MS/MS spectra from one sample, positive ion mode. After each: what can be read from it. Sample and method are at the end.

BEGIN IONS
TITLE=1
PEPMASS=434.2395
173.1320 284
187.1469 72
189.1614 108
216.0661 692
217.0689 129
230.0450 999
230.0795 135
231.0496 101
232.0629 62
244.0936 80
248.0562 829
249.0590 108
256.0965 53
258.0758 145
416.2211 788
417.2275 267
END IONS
Ion C27H32NO4+, likely [M+H]+ of C27H31NO4; structure open. Observed at 12.2 min.
Structure candidates for C27H31NO4 [M+H]+, most likely first: Ilicicolin H, CC=CC1C(C(=O)c2c(O)ncc(-c3ccc(O)cc3)c2O)C=C(C)C2CCC(C)CC21 (50%) | CC1CCC2C(C=CC(C)C2(C)C=CC(=O)c2c(O)c(-c3ccc(O)cc3)c[nH]c2=O)C1 (8%) | something else (42%)
Annotated peaks: m/z 173.1320 C13H17+ | m/z 216.0661 C12H10NO3+ | m/z 230.0450 C12H8NO4+ | m/z 256.0965 C15H14NO3+ (loss of C12H18O) | m/z 258.0758 C14H12NO4+ (loss of C13H20) | m/z 416.2211 C27H30NO3+ (loss of H2O)

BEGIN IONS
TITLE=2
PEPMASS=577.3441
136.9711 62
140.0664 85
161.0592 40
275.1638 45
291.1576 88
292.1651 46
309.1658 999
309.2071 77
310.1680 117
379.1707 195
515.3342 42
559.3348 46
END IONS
Ranked ion formulas (unconfirmed): C26H49N4O10+, score 0.08. Observed at 12.3 min.

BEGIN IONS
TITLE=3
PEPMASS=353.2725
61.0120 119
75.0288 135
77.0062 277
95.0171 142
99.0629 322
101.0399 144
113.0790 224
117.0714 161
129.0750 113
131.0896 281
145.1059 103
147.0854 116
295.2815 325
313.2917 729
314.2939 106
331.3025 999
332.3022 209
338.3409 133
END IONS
Low-mass fragments fit 117.0714 C9H9+, 101.0399 C8H5+. Observed at 13.4 min.

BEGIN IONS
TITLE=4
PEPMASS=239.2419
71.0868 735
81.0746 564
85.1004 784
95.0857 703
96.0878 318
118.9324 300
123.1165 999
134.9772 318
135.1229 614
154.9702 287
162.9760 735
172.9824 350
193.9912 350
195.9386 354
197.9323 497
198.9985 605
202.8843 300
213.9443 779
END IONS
No confident match or formula. Observed at 13.4 min.

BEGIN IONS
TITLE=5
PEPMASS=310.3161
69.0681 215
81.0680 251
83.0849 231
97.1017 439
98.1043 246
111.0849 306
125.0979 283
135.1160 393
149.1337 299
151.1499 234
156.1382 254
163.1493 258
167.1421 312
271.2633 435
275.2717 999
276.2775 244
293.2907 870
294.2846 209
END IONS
Low-mass fragments fit 97.1017 C7H13+, 83.0849 C6H11+. Observed at 14.8 min.

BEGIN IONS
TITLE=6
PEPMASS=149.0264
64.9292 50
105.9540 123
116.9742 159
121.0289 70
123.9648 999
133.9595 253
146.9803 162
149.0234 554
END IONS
Likely inorganic or metal-containing ion. Observed at 15.8 min.

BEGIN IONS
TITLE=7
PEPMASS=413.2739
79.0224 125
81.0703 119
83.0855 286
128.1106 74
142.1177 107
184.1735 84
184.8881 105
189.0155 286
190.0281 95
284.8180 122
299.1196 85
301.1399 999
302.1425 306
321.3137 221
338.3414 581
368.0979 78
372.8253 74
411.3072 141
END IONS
Low-mass fragments fit 83.0855 C6H11+, 81.0703 C6H9+. Observed at 15.8 min.

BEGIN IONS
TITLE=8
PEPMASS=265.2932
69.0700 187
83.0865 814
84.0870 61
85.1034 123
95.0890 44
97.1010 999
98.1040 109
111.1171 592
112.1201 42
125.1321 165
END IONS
No annotation. Observed at 15.9 min.

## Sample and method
Instrument: Maxis II HD Bruker q-TOF
Sample: method: filtering window 5 Da; material: NIH natural products library plate 15
Project: Filtering window from 0.5 to 10 Da - NIH natural products plate 15
Keywords: Spectral libraries, Filtering windows, NIH
Accession: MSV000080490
